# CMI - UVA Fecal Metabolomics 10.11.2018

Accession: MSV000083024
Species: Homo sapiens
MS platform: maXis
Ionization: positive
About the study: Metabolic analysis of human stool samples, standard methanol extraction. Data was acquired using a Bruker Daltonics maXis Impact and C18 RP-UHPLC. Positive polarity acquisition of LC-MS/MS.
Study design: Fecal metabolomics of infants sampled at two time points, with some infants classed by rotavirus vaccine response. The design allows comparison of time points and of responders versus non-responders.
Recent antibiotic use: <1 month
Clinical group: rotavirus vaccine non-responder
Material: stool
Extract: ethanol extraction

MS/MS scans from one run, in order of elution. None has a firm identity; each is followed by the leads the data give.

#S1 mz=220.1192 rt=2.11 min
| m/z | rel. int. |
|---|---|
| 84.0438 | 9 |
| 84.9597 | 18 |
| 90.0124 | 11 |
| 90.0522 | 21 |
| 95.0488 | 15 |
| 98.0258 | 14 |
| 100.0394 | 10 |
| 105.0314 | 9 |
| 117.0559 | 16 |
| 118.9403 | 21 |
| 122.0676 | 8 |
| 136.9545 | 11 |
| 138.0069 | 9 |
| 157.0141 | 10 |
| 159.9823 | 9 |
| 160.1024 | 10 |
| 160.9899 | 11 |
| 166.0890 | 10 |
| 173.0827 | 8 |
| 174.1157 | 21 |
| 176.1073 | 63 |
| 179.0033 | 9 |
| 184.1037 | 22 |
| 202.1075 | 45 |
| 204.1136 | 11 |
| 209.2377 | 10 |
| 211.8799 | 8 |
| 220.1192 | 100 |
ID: Ion formula probably C9H18NO5+.

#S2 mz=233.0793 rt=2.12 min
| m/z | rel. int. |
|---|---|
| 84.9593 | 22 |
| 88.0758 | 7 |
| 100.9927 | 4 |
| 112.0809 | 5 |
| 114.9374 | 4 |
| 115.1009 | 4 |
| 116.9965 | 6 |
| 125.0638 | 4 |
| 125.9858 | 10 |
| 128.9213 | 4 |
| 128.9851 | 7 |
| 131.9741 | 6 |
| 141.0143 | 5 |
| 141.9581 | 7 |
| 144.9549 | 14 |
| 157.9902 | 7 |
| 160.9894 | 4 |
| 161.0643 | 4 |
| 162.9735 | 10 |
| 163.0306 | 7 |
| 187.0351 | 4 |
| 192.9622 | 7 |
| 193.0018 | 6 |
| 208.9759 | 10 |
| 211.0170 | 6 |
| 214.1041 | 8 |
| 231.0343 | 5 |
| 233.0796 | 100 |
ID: Ion formula probably C11H14NaO4+. This ion alone may not settle the call.

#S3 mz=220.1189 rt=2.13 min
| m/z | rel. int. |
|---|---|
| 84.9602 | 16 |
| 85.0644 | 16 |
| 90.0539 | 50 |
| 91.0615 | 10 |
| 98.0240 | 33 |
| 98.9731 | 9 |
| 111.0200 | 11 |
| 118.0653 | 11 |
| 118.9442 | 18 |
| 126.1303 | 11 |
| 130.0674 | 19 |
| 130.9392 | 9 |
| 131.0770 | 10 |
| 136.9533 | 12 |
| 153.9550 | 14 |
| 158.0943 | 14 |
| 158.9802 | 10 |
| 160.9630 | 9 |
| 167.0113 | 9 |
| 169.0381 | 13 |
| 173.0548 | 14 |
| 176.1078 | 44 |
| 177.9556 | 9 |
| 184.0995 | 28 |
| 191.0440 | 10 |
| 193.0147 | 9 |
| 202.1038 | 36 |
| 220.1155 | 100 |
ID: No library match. No formula scored well.

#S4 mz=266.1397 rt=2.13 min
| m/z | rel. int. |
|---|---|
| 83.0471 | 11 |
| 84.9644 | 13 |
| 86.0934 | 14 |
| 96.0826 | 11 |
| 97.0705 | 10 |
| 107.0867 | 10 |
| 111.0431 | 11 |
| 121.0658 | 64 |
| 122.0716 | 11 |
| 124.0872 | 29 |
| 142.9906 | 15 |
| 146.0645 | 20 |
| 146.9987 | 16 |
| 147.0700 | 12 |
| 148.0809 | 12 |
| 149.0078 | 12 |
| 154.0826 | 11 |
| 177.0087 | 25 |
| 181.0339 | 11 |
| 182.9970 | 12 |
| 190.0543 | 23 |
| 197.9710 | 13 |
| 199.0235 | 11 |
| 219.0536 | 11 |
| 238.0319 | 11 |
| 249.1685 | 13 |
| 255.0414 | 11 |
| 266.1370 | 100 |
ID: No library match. No formula scored well. Small ions: 124.0872 C6H10N3+, 121.0658 C8H9O+, 107.0867 C8H11+.

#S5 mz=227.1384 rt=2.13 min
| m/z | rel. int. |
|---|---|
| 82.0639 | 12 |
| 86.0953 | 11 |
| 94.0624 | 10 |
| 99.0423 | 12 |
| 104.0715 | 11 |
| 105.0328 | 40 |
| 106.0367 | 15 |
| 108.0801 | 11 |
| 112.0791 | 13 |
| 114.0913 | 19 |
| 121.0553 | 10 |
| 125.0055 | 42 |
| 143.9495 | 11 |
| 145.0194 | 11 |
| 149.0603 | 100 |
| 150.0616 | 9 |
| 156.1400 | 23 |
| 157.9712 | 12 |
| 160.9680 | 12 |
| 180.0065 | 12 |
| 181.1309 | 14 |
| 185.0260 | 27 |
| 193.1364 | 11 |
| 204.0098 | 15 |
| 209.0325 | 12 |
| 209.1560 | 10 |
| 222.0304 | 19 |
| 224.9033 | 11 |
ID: Ion formula probably C11H19N2O3+. A better scan would help confirm this.

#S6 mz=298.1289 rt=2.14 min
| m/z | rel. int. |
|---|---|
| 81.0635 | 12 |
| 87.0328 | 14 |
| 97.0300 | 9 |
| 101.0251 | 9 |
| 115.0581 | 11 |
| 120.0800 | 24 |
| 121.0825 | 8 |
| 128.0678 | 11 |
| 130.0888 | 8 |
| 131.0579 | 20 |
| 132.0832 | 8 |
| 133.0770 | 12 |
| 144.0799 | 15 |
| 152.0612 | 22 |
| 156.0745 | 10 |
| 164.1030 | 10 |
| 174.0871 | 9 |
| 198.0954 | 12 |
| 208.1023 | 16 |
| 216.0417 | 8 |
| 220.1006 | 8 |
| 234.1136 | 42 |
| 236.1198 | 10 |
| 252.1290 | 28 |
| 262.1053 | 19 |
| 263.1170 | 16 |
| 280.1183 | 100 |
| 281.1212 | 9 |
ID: The ion is C14H20NO6+.

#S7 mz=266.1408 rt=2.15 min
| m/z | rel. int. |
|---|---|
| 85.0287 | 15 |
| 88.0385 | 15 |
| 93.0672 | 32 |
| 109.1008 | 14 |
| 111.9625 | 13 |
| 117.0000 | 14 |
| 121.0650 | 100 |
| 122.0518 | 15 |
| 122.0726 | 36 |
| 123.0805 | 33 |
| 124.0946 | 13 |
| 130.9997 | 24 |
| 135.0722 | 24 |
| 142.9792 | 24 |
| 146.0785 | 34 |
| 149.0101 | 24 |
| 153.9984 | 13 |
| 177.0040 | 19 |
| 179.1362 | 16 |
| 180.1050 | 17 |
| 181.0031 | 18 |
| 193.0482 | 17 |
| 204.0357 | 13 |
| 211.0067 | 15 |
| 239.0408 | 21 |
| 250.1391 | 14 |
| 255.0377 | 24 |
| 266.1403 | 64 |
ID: The ion is C14H20NO4+. A better scan would help confirm this. Some main peaks are unassigned, so the spectrum may be mixed.

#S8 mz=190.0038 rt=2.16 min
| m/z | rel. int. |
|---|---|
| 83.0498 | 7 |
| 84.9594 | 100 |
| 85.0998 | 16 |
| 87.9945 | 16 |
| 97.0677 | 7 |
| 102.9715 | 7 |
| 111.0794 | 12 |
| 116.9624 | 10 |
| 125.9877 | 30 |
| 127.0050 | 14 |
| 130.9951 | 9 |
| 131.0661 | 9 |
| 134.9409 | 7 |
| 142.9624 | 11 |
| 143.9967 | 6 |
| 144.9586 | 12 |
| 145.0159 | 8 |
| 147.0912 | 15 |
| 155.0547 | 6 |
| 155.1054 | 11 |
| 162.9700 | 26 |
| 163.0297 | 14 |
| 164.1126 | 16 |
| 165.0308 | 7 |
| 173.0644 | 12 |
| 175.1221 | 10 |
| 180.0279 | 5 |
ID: Reads as inorganic or metal-containing ion. A better scan would help confirm this.

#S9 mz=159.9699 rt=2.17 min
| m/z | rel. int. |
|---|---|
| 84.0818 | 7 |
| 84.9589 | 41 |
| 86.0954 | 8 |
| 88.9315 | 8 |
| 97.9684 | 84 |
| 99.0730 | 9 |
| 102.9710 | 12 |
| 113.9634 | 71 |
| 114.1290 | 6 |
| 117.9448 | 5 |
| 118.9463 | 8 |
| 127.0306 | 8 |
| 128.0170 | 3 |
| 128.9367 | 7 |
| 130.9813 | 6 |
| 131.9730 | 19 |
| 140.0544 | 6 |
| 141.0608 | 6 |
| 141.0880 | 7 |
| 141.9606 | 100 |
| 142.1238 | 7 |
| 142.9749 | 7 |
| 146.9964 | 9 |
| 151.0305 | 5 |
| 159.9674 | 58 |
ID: Reads as inorganic or metal-containing ion.

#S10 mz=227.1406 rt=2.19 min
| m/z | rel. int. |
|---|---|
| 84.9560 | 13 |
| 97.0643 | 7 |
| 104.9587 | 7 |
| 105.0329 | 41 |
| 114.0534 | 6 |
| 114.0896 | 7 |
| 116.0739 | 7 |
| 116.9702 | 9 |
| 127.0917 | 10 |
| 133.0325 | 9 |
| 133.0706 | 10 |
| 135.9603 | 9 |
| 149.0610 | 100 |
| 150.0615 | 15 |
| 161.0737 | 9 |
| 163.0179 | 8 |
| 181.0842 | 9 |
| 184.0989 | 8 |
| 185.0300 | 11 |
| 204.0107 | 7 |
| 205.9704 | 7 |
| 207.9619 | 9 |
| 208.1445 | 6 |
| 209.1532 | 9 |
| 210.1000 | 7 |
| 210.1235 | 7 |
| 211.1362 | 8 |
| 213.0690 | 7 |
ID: Ion formula probably C11H19N2O3+. A better scan would help confirm this.
Peak formulas, by exact mass: 97.0643 = C6H9O+; 105.0329 = C7H5O+; 149.0610 = C9H9O2+

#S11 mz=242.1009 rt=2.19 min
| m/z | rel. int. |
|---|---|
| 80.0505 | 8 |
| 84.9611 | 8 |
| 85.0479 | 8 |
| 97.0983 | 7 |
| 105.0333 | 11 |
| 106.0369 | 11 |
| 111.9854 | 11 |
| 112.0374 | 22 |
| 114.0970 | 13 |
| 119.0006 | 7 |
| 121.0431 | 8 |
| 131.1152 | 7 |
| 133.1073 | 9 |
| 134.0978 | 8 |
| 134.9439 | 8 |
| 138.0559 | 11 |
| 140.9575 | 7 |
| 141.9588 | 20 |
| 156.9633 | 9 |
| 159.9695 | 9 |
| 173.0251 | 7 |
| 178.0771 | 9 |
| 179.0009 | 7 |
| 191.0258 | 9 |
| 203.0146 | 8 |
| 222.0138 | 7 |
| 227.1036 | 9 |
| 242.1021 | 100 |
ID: The ion is C9H17NNaO5+. This ion alone may not settle the call.

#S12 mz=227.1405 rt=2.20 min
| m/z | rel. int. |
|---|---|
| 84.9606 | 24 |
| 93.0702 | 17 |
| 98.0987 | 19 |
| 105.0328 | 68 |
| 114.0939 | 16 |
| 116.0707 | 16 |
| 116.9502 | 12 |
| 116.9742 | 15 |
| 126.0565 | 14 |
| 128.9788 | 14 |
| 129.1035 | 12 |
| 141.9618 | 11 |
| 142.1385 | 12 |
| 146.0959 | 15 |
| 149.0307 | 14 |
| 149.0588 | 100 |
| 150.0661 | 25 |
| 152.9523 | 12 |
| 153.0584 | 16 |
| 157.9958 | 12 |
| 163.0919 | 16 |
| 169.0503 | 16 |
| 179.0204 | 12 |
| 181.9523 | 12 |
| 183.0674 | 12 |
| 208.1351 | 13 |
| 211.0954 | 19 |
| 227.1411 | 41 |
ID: Ion formula probably C11H19N2O3+. A better scan would help confirm this. Some main peaks are unassigned, so the spectrum may be mixed.

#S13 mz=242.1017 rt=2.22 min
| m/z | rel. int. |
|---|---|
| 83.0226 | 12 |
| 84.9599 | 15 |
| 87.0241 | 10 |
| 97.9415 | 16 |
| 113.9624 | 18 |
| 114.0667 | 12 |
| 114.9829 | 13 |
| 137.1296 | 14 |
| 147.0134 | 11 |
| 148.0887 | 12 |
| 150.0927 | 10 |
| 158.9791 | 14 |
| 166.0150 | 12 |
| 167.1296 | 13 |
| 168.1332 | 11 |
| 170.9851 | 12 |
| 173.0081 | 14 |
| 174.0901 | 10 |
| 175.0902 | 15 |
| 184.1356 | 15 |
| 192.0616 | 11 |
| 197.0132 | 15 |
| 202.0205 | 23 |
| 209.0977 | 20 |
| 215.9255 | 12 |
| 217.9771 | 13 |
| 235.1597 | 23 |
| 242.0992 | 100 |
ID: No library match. No formula scored well.

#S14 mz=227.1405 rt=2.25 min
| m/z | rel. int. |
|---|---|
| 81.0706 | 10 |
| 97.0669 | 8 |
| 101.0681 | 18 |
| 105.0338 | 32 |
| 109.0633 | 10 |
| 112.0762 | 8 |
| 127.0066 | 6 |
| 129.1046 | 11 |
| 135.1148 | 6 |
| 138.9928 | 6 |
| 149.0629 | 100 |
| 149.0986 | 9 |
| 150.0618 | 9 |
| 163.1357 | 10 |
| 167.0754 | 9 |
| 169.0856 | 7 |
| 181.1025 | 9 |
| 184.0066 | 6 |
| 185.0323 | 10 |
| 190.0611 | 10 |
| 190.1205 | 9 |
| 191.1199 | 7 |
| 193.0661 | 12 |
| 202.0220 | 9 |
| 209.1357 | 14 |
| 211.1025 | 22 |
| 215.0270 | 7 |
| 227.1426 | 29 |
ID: Ion formula probably C11H19N2O3+. A better scan would help confirm this. Some main peaks are unassigned, so the spectrum may be mixed.

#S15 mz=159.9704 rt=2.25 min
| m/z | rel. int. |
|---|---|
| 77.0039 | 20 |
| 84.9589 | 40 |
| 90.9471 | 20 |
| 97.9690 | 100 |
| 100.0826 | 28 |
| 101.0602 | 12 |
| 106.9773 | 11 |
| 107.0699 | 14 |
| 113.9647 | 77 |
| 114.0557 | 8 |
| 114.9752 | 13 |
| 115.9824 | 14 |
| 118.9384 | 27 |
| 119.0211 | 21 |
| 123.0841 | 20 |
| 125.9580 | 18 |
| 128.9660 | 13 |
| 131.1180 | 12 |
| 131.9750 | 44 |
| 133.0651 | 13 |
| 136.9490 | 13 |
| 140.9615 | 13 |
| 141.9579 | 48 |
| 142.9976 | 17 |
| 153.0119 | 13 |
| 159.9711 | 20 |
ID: Ion formula probably C4H2NO4S+.
